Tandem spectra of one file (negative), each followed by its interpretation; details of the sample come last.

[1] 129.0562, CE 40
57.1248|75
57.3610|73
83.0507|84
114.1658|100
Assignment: Ion formula C6H9O3-; adduct and structure open. This scan alone may not settle the call. Much of the strong signal is not assigned to this ion. Retention time: 286 s.

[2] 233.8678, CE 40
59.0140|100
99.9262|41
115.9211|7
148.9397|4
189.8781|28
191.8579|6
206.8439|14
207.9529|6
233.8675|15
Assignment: Reads as inorganic or metal-containing ion. Retention time: 289 s.

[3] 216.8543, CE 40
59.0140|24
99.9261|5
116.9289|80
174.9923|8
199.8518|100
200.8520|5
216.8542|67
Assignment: Reads as inorganic or metal-containing ion. Retention time: 286 s.

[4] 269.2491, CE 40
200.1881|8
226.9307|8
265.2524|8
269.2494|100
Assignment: Ion formula C17H33O2-; adduct and structure open. Retention time: 292 s.

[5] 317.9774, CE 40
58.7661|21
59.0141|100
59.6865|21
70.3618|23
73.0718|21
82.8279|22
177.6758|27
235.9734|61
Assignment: Probably not a sample metabolite as such: salt cluster ion, C6H11NO8PNaK-. Retention time: 292 s.

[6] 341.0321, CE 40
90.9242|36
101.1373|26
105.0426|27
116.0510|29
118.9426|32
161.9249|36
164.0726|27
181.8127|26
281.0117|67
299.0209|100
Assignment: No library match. No confident formula. Neutral losses: C2H2O to 299.0209, C2H4O2 to 281.0117. Retention time: 287 s.

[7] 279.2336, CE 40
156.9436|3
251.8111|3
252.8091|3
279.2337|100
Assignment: Best ion formula, uncertain: C18H31O2-. Retention time: 286 s.

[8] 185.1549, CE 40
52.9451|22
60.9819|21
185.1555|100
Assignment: Ion formula C11H21O2-; adduct and structure open. This scan alone may not settle the call. The spectrum may be mixed. Retention time: 287 s.

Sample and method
Organism: Mus musculus
MS platform: Thermo Q Exactive HF hybrid Orbitrap
Genotype: wild type
Strain: FVB129 (wild-type control for FMR1)
Material: anterior cingulate cortex
Sample: treatment: WT; chromatography: Reversed phase; Thermo Hypersil GOLD aQ (100 x 2.1mm,1.9um)
Title: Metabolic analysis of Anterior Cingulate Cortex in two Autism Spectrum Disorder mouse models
